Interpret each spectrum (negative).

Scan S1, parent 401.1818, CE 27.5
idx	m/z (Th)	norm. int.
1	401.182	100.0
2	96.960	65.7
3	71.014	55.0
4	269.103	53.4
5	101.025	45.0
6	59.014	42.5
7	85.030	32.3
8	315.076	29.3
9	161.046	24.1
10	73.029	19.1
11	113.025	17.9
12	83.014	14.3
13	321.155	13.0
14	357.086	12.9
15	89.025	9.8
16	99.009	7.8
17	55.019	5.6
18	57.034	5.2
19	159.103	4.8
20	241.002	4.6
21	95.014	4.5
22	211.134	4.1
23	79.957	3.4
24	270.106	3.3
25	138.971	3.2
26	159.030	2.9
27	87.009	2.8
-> Small ions: 161.046 C6H9O5-, 113.025 C5H5O3-, 101.025 C4H5O3-, 85.030 C4H5O2-, 83.014 C4H3O2-, 73.029 C3H5O2-, 71.014 C3H3O2-, 59.014 C2H3O2-.

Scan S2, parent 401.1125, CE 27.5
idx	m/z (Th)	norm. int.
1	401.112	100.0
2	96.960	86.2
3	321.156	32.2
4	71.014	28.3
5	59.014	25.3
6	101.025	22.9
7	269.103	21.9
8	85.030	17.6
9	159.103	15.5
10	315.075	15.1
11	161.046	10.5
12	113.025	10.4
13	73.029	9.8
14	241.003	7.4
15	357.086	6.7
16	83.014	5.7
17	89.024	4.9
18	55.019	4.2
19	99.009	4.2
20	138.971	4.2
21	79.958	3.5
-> Tentative formulas, best first: C14H25O11S-, score 0.54. Under C14H25O11S-: fragment formulas: 321.156 C14H25O8-, 96.960 HO4S-, 71.014 C3H3O2-, 59.014 C2H3O2-. Precursor loses SO3 to 321.156.

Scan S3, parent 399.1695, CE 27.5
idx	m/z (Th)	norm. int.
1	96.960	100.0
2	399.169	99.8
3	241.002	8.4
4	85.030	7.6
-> Peaks explained: 241.002 C6H9O8S-, 96.960 HO4S-, 85.030 C4H5O2-. Likely formula C16H32O9S ([M-H]-, ion C16H31O9S-). Likely class: Fatty Acyls. Confidence 0.83.
Ranked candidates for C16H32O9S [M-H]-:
- CCCCCCCCCCOC1OC(COS(=O)(=O)O)C(O)C(O)C1O (in silico) 13%
- CCCCCCCCCCOC1OC(CO)C(OS(=O)(=O)O)C(O)C1O (in silico) 7%
- none of these 80%

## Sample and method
Source given for the study: Pithecellobium dulce
Mass spectrometer: Q Exactive
Study: Reference metabolome of Pithecellobium dulce, several tissues, redundant spectra removed
